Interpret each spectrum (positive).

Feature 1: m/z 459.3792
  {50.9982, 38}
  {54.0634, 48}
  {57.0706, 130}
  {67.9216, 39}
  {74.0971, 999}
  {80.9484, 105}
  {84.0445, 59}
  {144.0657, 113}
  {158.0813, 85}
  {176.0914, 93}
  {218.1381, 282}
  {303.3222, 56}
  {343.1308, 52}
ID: Formula candidates: C25H51N2O5+, score 0.58. If C25H51N2O5+: main product ions: 176.0914 C7H14NO4+, 158.0813 C7H12NO3+, 144.0657 C6H10NO3+, 84.0445 C4H6NO+, 74.0971 C4H12N+, 57.0706 C4H9+. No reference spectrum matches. Observed at 638 s.

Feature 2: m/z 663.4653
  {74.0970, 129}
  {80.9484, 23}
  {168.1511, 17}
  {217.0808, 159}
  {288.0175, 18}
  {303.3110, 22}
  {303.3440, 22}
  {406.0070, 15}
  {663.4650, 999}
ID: The ion is C33H68NaO11+. Another ion of the same compound would help confirm this. Observed at 640 s.

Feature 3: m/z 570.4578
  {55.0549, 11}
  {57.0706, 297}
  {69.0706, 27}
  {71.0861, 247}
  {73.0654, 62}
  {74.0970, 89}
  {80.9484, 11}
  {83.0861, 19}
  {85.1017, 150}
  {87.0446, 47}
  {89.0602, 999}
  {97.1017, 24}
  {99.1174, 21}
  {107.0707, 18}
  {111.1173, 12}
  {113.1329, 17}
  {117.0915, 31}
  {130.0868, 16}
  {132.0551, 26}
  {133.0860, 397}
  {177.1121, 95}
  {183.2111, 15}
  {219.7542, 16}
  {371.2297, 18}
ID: Tentatively CCCCCCCCCCCCCOCCOCCOCCOCCOCCOCCOCCOCCO or a related isomer (C29H60O9, [M+NH4]+). Class: Organooxygen compounds. Confidence 0.52. Observed at 642 s.
Ranked candidates for C29H60O9 [M+NH4]+: 41% CCCCCCCCCCCCCOCCOCCOCCOCCOCCOCCOCCOCCO | 10% CC(C)CCCCCCCCCCOCCOCCOCCOCCOCCOCCOCCOCCO | 49% none of these

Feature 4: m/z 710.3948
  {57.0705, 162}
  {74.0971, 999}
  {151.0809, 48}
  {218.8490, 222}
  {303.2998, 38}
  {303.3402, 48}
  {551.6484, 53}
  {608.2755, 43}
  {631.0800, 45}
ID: Small ions: 74.0971 C4H12N+, 57.0705 C4H9+. Formula candidates: C33H60NO15+, score 0.17. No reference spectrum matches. Observed at 647 s.

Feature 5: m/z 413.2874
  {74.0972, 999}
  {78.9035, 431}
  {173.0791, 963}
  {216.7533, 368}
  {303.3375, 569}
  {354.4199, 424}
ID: The ion is C21H42NaO6+. Another ion of the same compound would help confirm this. Observed at 649 s.

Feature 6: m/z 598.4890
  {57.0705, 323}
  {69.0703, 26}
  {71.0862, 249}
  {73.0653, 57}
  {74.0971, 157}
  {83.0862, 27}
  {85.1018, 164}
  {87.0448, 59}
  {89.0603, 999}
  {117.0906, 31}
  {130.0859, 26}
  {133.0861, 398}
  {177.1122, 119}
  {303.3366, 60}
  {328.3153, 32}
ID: Main product ions: 87.0448 C4H7O2+, 85.1018 C6H13+, 71.0862 C5H11+, 57.0705 C4H9+. Tentatively CCCCCCCCCCCCCCCOCCOCCOCCOCCOCCOCCOCCOCCO or a related isomer (C31H64O9, [M+NH4]+). Class: Organooxygen compounds. Confidence 0.63. Observed at 668 s.
Ranked candidates for C31H64O9 [M+NH4]+: 63% CCCCCCCCCCCCCCCOCCOCCOCCOCCOCCOCCOCCOCCO | 37% none of these

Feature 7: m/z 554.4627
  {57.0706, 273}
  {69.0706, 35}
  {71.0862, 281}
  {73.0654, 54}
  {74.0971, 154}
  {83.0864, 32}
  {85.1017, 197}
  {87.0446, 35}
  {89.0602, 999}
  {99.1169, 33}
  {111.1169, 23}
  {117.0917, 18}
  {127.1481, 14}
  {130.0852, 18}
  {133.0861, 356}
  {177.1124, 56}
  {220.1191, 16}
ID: Fragments: 85.1017 C6H13+, 73.0654 C4H9O+, 71.0862 C5H11+, 57.0706 C4H9+. Tentatively CCCCCCCCCCCCCCCOCCOCCOCCOCCOCCOCCOCCO or a related isomer (C29H60O8, [M+NH4]+). Class: Organooxygen compounds. Confidence 0.63. Observed at 668 s.
Ranked candidates for C29H60O8 [M+NH4]+: 63% CCCCCCCCCCCCCCCOCCOCCOCCOCCOCCOCCOCCO | 37% none of these

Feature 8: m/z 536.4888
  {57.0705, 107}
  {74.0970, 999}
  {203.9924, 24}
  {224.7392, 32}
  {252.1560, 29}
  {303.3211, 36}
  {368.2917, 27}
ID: Small ions: 74.0970 C4H12N+, 57.0705 C4H9+. Formula: undetermined. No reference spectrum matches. Observed at 684 s.

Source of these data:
Source given for the study: environmental samples
Instrument: Q Exactive
Preparation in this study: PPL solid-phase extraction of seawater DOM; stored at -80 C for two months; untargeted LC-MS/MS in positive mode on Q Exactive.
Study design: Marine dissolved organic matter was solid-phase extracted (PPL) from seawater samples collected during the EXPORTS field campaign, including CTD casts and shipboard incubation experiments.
Setting: shipboard incubation experiment
Material: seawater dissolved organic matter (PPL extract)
Method: LC-MS/MS positive mode, Q Exactive
Project: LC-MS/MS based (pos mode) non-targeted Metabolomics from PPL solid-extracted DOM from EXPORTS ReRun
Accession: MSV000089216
